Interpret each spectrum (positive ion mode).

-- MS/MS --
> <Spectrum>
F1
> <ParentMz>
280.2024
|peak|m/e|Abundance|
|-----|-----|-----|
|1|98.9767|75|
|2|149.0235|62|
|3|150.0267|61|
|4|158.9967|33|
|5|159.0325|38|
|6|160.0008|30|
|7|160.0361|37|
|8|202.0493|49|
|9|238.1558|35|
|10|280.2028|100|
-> Mass differences fit C3H6 to 238.1558. Formula: undetermined. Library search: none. Retention 13.3 min.

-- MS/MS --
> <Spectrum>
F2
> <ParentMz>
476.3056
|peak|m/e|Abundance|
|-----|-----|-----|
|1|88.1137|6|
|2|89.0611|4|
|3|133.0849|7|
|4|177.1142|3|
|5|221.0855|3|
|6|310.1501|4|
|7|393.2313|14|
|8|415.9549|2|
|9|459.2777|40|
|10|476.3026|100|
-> Tentative formulas, best first: C24H46NO6S+ 0.10. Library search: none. Retention 13.7 min.

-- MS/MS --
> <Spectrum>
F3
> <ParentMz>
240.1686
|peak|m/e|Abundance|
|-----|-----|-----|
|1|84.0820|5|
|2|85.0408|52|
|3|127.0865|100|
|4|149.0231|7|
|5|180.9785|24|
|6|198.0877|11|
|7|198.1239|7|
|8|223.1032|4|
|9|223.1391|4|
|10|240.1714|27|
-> Tentative formulas, best first: C12H22N3O2+ 0.34. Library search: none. Retention 14.0 min.

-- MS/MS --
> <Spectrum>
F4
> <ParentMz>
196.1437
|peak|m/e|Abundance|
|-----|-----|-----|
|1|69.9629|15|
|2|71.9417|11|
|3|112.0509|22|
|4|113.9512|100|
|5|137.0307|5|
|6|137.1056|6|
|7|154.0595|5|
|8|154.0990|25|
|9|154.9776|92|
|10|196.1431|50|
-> Ion formula probably C10H18N3O+. Another ion of the same compound would help confirm this. Much of the strong signal is not assigned to this ion. Retention 14.2 min.

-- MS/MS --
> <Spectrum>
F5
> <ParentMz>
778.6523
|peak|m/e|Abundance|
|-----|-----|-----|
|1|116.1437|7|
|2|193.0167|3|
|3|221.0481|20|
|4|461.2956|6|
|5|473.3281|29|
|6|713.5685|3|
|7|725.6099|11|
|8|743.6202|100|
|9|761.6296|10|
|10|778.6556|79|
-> Mass differences fit H2O + NH3 to 743.6202. Fragments with one fitting formula: 116.1437 C7H18N+. Formula: undetermined. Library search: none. Retention 14.6 min.

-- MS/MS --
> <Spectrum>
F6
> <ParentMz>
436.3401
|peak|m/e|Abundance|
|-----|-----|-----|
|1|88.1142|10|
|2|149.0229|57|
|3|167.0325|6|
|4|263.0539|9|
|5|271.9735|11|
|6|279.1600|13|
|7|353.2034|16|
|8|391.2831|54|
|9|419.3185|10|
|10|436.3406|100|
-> Mass differences fit C2H7N to 391.2831. Ion C26H46NO4+, likely [M+NH4]+ of C26H42O4; structure open. Class: Benzene and substituted derivatives. A better scan would help confirm this. Retention 14.9 min.

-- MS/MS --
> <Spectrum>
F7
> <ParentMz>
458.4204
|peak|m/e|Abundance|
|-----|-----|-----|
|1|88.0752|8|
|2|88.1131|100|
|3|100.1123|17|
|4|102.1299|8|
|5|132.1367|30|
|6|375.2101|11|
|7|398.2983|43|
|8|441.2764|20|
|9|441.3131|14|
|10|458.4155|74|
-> Fragments with one fitting formula: 100.1123 C6H14N+, 88.1131 C5H14N+, 88.0752 C4H10NO+. Formula: undetermined. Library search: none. Retention 15.5 min.

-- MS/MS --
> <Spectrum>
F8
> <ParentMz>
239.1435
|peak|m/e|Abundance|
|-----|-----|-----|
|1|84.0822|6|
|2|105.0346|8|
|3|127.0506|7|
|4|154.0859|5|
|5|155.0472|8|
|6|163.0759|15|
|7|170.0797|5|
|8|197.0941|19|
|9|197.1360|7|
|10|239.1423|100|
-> Formula: undetermined. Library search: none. Retention 15.7 min.

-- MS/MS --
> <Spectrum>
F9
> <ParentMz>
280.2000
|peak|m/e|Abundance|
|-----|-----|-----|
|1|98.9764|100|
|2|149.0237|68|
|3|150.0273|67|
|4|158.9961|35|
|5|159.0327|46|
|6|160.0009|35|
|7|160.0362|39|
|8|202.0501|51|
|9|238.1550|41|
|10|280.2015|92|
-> Mass differences fit C3H6 to 238.1550. Formula: undetermined. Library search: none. Retention 15.9 min.

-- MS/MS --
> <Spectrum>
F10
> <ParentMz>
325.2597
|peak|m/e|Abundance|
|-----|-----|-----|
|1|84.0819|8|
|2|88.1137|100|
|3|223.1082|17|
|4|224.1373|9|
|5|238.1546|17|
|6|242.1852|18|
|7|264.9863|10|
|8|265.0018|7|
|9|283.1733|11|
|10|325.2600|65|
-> Fragments with one fitting formula: 84.0819 C5H10N+. Formula: undetermined. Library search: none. Retention 16.0 min.

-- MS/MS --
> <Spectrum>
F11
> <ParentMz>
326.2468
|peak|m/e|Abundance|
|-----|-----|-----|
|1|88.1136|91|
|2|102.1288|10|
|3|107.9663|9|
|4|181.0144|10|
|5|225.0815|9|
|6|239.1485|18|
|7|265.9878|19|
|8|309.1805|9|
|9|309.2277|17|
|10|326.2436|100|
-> Fragments with one fitting formula: 102.1288 C6H16N+. Formula: undetermined. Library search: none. Retention 16.0 min.

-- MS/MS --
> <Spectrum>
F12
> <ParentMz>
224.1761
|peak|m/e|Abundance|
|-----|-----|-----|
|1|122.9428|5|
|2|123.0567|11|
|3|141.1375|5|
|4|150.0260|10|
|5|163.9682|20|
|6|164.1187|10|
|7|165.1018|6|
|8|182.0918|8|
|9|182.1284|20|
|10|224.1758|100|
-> Formula: undetermined. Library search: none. Retention 16.3 min.

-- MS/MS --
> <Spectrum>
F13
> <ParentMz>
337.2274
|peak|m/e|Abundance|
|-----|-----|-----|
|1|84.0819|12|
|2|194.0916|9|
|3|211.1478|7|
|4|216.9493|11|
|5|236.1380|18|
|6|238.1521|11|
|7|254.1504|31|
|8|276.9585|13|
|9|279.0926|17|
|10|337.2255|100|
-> Fragments with one fitting formula: 84.0819 C5H10N+. Often a marker: 84.0819 (lysine or pipecolate immonium); isomers are possible. Formula: undetermined. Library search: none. Retention 17.0 min.

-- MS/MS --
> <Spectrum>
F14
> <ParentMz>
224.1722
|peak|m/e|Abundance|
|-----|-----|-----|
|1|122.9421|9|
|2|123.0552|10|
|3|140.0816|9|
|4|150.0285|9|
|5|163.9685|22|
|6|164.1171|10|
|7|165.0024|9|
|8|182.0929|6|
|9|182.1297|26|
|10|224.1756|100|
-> Formula: undetermined. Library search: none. Retention 17.4 min.

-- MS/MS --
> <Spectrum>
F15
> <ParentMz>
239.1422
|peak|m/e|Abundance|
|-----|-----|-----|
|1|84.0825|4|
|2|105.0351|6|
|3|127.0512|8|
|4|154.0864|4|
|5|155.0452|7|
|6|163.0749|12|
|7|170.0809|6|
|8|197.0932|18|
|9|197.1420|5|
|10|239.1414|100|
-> Formula: undetermined. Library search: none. Retention 17.9 min.

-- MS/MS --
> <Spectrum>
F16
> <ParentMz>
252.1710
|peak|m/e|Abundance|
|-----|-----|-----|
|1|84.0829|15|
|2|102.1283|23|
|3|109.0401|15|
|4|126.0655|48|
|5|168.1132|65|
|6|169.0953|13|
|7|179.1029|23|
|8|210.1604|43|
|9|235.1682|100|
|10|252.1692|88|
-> Mass differences fit C2H2O to 210.1604. Fragments with one fitting formula: 102.1283 C6H16N+. Formula: undetermined. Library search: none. Retention 17.9 min.

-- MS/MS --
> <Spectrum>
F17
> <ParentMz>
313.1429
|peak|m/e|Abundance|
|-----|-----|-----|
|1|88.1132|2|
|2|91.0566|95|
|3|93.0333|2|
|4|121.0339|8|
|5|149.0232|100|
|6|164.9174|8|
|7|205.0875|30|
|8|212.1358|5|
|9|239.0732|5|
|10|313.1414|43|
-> [M+H]+ of C19H20O4; probably Benzyl butyl phthalate, CCCCOC(=O)c1ccccc1C(=O)OCc1ccccc1 or a near isomer. Class: Benzene and substituted derivatives. A better scan would help confirm this. Retention 17.9 min.
Possible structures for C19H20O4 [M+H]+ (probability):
- Benzyl butyl phthalate, CCCCOC(=O)c1ccccc1C(=O)OCc1ccccc1: 0.80
- none of these: 0.20

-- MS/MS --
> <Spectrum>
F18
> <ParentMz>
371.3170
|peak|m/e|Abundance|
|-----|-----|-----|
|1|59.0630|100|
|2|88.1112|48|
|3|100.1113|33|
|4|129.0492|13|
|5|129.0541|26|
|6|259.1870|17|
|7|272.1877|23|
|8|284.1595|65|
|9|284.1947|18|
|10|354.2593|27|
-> The ion is C22H43O4+. A better scan would help confirm this. Retention 17.9 min.

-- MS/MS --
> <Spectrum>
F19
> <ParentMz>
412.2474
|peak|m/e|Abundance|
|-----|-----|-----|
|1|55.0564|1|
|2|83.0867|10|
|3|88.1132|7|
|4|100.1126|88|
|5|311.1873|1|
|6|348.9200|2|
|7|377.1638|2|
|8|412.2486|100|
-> Tentative formulas, best first: C25H34NO4+ 0.77. If right, neutral C25H33NO4, [M+H]+. If C25H34NO4+: main product ions: 100.1126 C6H14N+, 88.1132 C5H14N+, 83.0867 C6H11+. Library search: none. Retention 17.9 min.

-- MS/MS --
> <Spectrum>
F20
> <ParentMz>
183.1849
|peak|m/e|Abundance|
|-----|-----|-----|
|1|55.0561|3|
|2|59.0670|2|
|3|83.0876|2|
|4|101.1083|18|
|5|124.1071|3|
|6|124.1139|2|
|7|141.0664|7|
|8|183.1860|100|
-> Ion C11H23N2+, likely [M+H]+ of C11H22N2; structure open. Retention 17.9 min.

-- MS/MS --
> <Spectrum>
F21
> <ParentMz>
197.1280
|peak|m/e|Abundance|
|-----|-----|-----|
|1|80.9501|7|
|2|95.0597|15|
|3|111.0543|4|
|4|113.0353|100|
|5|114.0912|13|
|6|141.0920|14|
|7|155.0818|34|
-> Mass differences fit C3H6 to 155.0818. Tentative formulas, best first: C10H17N2O2+ 0.88. If C10H17N2O2+: assigned ions: 155.0818 C7H11N2O2+, 141.0920 C8H13O2+, 114.0912 C6H12NO+, 113.0353 C4H5N2O2+, 111.0543 C5H7N2O+, 95.0597 C5H7N2+. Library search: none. Retention 17.9 min.

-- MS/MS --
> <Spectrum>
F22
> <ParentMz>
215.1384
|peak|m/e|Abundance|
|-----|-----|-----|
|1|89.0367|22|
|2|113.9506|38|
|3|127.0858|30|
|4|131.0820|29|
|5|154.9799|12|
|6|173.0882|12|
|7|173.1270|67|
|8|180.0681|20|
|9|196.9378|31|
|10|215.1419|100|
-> Formula: undetermined. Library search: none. Retention 17.9 min.

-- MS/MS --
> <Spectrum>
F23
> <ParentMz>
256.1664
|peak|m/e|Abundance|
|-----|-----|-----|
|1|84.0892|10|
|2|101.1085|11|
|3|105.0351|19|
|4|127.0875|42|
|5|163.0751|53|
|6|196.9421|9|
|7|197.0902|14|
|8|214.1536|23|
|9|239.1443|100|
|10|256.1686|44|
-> Ion formula probably C12H22N3O3+. A better scan would help confirm this. Retention 17.9 min.

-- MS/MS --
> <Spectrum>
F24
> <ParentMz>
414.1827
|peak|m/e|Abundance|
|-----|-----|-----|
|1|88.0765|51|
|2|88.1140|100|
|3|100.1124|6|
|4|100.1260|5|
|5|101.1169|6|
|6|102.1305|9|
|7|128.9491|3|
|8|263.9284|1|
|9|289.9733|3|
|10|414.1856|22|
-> Fragments with one fitting formula: 100.1124 C6H14N+, 88.0765 C4H10NO+. Formula: undetermined. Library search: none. Retention 17.9 min.

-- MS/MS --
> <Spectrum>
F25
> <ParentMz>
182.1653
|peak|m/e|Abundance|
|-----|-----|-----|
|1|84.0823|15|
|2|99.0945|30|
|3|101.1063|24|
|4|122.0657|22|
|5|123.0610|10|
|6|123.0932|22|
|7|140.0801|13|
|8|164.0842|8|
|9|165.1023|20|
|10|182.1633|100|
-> Mass differences fit C3H9N to 123.0932. Fragments with one fitting formula: 101.1063 C5H13N2+. Formula: undetermined. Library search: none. Retention 18.0 min.

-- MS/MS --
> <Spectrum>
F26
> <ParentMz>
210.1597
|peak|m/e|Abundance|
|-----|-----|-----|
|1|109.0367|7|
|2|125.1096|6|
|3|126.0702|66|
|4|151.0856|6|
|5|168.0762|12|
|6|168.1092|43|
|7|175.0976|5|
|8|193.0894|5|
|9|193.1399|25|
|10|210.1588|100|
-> Ion formula probably C11H20N3O+. A better scan would help confirm this. Retention 18.0 min.

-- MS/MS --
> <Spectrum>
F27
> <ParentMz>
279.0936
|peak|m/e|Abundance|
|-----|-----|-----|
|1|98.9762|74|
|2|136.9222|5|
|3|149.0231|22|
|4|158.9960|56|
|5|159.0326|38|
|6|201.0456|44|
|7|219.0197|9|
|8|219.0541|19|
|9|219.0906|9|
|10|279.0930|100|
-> The ion is C18H16OP+. Much of the strong signal is not assigned to this ion. Retention 18.0 min.

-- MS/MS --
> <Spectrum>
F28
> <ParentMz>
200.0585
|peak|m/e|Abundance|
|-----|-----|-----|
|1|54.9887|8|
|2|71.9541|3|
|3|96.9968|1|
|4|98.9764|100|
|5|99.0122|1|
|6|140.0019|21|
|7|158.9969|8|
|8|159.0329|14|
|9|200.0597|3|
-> Reads as calcium adduct ion (CaC7H14NO3+). Retention 18.0 min.

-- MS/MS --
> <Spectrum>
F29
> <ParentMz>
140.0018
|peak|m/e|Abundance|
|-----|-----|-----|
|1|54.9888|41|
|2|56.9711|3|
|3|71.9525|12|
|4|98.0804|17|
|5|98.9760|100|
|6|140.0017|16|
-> Reads as inorganic or metal-containing ion. Retention 18.0 min.

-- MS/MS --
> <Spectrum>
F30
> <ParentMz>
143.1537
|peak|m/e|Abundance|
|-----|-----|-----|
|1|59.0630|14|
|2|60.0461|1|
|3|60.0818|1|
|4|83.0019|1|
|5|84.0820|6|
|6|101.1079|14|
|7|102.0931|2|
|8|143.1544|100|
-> Mass differences fit C3H6 to 101.1079. Ion C8H19N2+, likely [M+H]+ of C8H18N2; structure open. Retention 18.0 min.

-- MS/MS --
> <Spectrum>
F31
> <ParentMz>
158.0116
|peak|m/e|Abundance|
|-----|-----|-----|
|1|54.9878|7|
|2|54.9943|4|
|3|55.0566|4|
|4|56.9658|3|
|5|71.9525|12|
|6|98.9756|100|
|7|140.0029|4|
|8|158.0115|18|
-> Reads as inorganic or metal-containing ion. Retention 18.1 min.

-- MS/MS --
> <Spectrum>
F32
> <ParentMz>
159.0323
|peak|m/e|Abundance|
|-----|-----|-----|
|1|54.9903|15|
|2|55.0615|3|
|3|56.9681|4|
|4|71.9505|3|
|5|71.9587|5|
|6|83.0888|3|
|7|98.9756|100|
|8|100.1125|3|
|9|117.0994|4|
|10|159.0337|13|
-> Reads as inorganic or metal-containing ion. Retention 18.1 min.

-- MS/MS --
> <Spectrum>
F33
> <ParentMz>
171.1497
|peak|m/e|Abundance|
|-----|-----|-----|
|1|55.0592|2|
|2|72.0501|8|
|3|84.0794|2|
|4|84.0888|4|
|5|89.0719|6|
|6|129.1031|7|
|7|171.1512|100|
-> Mass differences fit C3H6 to 129.1031. Fragments with one fitting formula: 129.1031 C6H13N2O+, 89.0719 C3H9N2O+. Formula: undetermined. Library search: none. Retention 18.1 min.

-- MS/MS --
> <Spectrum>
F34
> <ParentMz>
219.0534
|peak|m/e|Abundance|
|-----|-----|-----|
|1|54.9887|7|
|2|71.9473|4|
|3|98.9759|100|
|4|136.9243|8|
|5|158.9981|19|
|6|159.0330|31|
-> Reads as metal adduct ion. Retention 18.1 min.

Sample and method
Species: Homo sapiens
Run details: clinical group: healthy control; material: plasma; method: reversed-phase LC-MS, positive mode, QTOF; treatment: rest
Study: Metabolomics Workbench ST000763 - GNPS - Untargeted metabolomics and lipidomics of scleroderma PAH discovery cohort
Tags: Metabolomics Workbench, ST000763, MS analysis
